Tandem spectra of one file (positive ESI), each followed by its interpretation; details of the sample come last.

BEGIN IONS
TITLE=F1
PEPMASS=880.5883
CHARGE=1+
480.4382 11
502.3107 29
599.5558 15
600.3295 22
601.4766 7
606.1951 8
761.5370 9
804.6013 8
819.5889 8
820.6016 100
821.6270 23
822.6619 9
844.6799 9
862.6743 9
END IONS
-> Best ion formula, uncertain: C45H87NO13P+. This scan alone may not settle the call. Retention time: 17.4 min.
Annotated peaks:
- m/z 599.5558 C44H71+
- m/z 502.3107 C26H46O9+•
- m/z 480.4382 C30H58NO3+

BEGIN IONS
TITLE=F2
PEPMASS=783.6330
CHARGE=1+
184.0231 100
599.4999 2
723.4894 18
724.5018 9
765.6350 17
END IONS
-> Best ion formula, uncertain: C45H88N2O6P+. This scan alone may not settle the call. Retention time: 20.6 min.

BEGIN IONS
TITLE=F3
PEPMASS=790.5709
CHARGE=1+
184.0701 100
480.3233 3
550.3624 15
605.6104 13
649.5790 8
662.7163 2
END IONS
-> Best ion formula, uncertain: C46H81NO7P+. Retention time: 19.0 min.

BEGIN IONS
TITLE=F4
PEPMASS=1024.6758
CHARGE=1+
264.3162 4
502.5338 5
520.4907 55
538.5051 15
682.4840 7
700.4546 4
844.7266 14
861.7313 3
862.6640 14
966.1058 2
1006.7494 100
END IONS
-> Best ion formula, uncertain: C52H98NO18+. This scan alone may not settle the call. Much of the strong signal is not assigned to this ion. Retention time: 17.6 min.

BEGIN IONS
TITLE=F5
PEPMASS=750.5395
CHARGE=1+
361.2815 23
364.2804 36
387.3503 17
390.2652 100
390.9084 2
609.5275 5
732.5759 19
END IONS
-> Composition C43H77NO7P+; not identified further. This scan alone may not settle the call. Retention time: 20.2 min.

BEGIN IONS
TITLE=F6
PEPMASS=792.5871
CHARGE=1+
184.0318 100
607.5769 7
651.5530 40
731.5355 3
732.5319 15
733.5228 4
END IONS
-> Composition C46H83NO7P+; not identified further. This scan alone may not settle the call. Retention time: 19.5 min.

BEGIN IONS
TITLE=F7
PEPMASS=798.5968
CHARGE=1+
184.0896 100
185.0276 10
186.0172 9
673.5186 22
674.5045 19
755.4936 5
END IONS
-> Composition C45H85NO8P+; not identified further. This scan alone may not settle the call. Retention time: 20.0 min.

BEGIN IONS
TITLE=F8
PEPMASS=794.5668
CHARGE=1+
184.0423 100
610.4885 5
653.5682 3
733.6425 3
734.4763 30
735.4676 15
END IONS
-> Best ion formula, uncertain: C45H81NO8P+. This scan alone may not settle the call. Retention time: 18.0 min.

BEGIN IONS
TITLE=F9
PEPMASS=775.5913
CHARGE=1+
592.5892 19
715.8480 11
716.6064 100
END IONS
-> Best ion formula, uncertain: C42H84N2O8P+. This scan alone may not settle the call. Retention time: 19.3 min.

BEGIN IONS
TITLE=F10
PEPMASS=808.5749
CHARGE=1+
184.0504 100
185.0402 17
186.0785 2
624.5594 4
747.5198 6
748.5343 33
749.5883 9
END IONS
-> Best ion formula, uncertain: C46H81NO8P+. What was isolated is the M+2 isotope of that ion. Retention time: 17.6 min.

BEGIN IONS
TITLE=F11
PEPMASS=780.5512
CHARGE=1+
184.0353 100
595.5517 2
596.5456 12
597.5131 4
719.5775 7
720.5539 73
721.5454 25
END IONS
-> Best ion formula, uncertain: C44H79NO8P+. Retention time: 17.0 min.

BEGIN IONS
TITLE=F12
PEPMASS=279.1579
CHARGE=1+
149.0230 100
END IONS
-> Likely formula C16H22O4 ([M+H]+, ion C16H23O4+). Retention time: 19.2 min.
Possible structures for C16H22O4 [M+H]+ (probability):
- 0.27 Dibutyl phthalate, CCCCOC(=O)c1ccccc1C(=O)OCCCC
- 0.07 Diisobutyl phthalate, CC(C)COC(=O)c1ccccc1C(=O)OCC(C)C
- 0.06 Octyl hydrogen phthalate, CCCCCCCCOC(=O)c1ccccc1C(=O)O
- 0.60 something else
Annotated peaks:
- m/z 149.0230 C8H5O3+

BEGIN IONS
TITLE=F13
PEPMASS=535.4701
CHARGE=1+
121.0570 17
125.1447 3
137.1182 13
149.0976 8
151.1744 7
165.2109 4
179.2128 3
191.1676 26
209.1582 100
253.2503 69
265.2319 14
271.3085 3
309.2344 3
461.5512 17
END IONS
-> Composition C34H63O4+; not identified further. This scan alone may not settle the call. Retention time: 17.9 min.

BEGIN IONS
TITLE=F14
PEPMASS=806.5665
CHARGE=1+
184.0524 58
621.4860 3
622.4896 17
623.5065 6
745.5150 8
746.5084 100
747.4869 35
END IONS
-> Likely formula C46H80NO8P ([M+H]+, ion C46H81NO8P+). This scan alone may not settle the call. Retention time: 17.7 min.
Annotated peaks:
- m/z 746.5084 C43H73NO7P+ (loss of C3H8O)
- m/z 745.5150 C44H74O7P+ (loss of C2H7NO)

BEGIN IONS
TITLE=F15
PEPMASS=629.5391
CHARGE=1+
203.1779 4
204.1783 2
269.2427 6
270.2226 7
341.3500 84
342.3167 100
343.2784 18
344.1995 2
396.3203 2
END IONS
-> Best ion formula, uncertain: C41H71O4+. What was isolated is the M+2 isotope of that ion. Retention time: 17.1 min.

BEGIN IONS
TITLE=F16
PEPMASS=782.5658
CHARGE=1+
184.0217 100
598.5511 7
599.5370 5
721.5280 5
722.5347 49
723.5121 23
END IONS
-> Best ion formula, uncertain: C44H81NO8P+. Retention time: 18.8 min.

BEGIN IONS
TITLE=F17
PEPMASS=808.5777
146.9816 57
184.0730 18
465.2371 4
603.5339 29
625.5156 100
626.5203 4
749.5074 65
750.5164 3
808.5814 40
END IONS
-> Composition C44H84NNaO8P+; not identified further. Class: Glycerophospholipids. Retention time: 20.9 min.
Annotated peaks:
- m/z 808.5814 precursor
- m/z 749.5074 C41H75NaO8P+ (loss of C3H9N)
- m/z 603.5339 C39H71O4+
- m/z 146.9816 C2H5NaO4P+

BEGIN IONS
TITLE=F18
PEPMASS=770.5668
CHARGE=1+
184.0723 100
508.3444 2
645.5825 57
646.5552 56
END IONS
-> Best ion formula, uncertain: C43H81NO8P+. Retention time: 18.0 min.
Annotated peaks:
- m/z 645.5825 C42H77O4+
- m/z 184.0723 C5H15NO4P+

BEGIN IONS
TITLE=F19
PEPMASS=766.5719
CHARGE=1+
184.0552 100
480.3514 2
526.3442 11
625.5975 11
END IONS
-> Best ion formula, uncertain: C44H81NO7P+. Much of the strong signal is not assigned to this ion. Retention time: 19.5 min.

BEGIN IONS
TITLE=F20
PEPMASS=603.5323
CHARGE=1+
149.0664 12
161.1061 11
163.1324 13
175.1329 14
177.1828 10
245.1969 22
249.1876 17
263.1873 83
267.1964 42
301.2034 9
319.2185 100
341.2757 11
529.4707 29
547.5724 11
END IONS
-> Best ion formula, uncertain: C39H71O4+. This scan alone may not settle the call. Retention time: 17.3 min.

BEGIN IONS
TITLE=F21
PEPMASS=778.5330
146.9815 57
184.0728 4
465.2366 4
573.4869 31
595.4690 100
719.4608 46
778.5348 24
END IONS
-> Best ion formula, uncertain: C42H78NNaO8P+. Retention time: 17.0 min.
Annotated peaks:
- m/z 778.5348 precursor
- m/z 719.4608 C39H69NaO8P+ (loss of C3H9N)
- m/z 573.4869 C37H65O4+
- m/z 146.9815 C2H5NaO4P+

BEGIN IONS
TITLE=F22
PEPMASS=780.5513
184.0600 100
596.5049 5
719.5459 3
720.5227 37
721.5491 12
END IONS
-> Probably PC 36:5, C44H78NO8P, as [M+H]+. Retention time: 17.5 min.
Annotated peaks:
- m/z 721.5491 C43H78O6P+ (loss of CHNO2)
- m/z 184.0600 C8H10NO4+

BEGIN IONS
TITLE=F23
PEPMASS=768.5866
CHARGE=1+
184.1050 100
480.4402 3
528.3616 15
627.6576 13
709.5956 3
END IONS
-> Best ion formula, uncertain: C44H83NO7P+. Much of the strong signal is not assigned to this ion. Retention time: 20.4 min.

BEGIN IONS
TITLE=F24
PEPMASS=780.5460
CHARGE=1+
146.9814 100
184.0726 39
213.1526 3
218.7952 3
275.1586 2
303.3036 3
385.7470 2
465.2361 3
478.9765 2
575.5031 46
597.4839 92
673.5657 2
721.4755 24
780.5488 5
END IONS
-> Likely formula C42H80NO8P ([M+Na]+, ion C42H80NNaO8P+). Retention time: 19.0 min.
Annotated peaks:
- m/z 780.5488 precursor
- m/z 721.4755 C39H71NaO8P+ (loss of C3H9N)
- m/z 575.5031 C37H67O4+
- m/z 146.9814 C2H5NaO4P+

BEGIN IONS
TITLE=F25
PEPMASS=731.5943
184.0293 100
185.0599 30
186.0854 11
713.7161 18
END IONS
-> Best ion formula, uncertain: C41H82N2O6P+. What was isolated is the M+2 isotope of that ion. Retention time: 18.5 min.

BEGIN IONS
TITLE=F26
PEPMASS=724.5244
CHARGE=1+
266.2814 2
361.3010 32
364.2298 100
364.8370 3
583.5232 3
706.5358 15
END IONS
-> Probably PE 36:3, C41H76NO8P, as [M+H-H2O]+. Retention time: 20.0 min.

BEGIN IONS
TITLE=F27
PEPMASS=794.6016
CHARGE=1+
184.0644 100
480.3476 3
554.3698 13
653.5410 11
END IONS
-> A weak lead: PC 38:3, C46H86NO8P, [M+H-H2O]+. This scan alone may not settle the call. Retention time: 20.9 min.
Annotated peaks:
- m/z 554.3698 C31H55O6P+•

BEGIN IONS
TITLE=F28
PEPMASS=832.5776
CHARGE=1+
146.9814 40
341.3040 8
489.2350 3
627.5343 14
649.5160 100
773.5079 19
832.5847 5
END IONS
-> A weak lead: PC 38:4, C46H84NO8P, [M+Na]+. Retention time: 20.6 min.
Annotated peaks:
- m/z 832.5847 precursor
- m/z 773.5079 C43H75NaO8P+ (loss of C3H9N)
- m/z 627.5343 C41H71O4+
- m/z 341.3040 C21H41O3+
- m/z 146.9814 C2H5NaO4P+

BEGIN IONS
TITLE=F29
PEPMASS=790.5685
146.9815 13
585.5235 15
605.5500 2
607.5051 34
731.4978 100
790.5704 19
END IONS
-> Likely formula C44H82NO7P ([M+Na]+, ion C44H82NNaO7P+). Class: Glycerophospholipids. Retention time: 19.9 min.
Annotated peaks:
- m/z 790.5704 precursor
- m/z 731.4978 C41H73NaO7P+ (loss of C3H9N)
- m/z 585.5235 C39H69O3+
- m/z 146.9815 C2H5NaO4P+

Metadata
Source: Homo sapiens
Acquired on: LTQ Velos ETD
Material: blood plasma
Method: LC-MS/MS lipidomics positive mode
Clinical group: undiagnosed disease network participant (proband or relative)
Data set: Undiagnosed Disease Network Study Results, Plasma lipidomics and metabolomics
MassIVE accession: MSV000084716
